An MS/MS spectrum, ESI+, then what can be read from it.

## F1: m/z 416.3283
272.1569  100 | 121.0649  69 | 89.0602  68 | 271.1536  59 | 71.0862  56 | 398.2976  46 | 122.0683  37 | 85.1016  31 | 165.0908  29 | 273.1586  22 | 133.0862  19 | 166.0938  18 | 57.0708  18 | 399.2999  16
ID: Ion C23H44NO5+, likely [M+NH4]+ of C23H40O5; structure open. What was isolated is the M+2 isotope of that ion. Confidence 0.79. Observed at 3.7 min.

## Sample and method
Sample origin: Homo sapiens
Instrument: Q-Exactive MS
Study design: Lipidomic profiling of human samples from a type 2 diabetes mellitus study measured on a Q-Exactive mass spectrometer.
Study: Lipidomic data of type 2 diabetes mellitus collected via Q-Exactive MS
